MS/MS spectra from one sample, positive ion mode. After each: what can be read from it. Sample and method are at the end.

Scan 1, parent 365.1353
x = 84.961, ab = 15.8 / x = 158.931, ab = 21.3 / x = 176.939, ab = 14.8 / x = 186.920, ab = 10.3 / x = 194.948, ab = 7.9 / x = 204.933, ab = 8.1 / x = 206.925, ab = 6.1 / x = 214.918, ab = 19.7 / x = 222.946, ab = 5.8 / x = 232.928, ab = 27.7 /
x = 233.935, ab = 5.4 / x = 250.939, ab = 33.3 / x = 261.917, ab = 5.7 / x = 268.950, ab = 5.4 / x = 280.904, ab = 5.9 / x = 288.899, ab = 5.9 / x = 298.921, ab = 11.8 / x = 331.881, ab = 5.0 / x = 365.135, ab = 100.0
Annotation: Best ion formula, uncertain: C20H22NaO5+. This ion alone may not settle the call. Much of the strong signal is not assigned to this ion. RT 12.3 min.

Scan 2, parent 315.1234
x = 84.959, ab = 14.5 / x = 105.034, ab = 33.7, annotation = C7H5O+ / x = 149.060, ab = 100.0, annotation = C9H9O2+ (loss of C9H10O3) / x = 150.065, ab = 6.5 / x = 156.891, ab = 6.3 / x = 158.928, ab = 3.2 / x = 174.900, ab = 21.4 / x = 176.939, ab = 4.2 / x = 192.911, ab = 20.2 / x = 202.894, ab = 4.1 /
x = 210.922, ab = 20.0 / x = 220.905, ab = 6.6 / x = 228.932, ab = 5.2 / x = 230.890, ab = 3.3 / x = 232.927, ab = 4.3 / x = 238.917, ab = 4.1 / x = 248.901, ab = 8.6 / x = 250.938, ab = 7.0 / x = 266.911, ab = 10.5 / x = 284.924, ab = 3.8
Annotation: Tentatively Diethylene glycol dibenzoate, O=C(OCCOCCOC(=O)c1ccccc1)c1ccccc1 (C18H18O5, [M+H]+). RT 12.4 min.
Possible structures for C18H18O5 [M+H]+ (probability): Diethylene glycol dibenzoate, O=C(OCCOCCOC(=O)c1ccccc1)c1ccccc1: 0.57; other: 0.43

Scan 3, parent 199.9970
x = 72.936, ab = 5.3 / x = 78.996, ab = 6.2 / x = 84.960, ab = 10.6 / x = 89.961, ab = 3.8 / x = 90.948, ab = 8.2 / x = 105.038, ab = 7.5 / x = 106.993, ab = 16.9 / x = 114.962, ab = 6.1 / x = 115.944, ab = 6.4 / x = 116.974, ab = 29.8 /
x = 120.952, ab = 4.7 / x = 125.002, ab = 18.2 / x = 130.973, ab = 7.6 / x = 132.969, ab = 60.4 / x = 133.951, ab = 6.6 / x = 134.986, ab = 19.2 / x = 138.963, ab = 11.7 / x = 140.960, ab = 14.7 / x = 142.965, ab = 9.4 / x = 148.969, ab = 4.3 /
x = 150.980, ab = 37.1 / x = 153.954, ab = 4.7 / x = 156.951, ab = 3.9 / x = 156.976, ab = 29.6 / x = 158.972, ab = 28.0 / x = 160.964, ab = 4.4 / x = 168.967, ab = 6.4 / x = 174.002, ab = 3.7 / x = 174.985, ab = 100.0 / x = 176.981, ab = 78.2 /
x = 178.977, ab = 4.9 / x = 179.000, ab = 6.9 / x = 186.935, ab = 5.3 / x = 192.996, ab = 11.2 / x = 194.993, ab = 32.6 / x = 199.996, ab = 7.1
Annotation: Likely inorganic or metal-containing ion. RT 12.5 min.

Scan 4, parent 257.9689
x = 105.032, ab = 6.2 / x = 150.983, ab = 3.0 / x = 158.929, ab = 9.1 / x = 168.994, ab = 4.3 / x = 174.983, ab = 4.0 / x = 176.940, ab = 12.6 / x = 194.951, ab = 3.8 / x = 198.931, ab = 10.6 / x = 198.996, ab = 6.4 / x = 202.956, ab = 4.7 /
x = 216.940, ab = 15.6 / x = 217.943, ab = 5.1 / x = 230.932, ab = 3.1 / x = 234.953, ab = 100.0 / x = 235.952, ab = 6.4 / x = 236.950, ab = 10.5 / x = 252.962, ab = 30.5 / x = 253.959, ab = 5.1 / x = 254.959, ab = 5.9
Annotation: Likely inorganic or metal-containing ion. RT 12.5 min.

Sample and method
Sample origin: Homo sapiens
Acquired on: impact
Study design: Fecal metabolomics of children and adolescents with type 1 diabetes compared with healthy controls. Stool extracts were analysed by untargeted LC-MS/MS, with solvent, resuspension and no-injection blanks and standard mixes as controls.
Clinical group: type 1 diabetes
Extract: methanol-water (1:1)
Material: feces
Method: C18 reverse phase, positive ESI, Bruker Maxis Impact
Study: SEED Grants - - Fecal
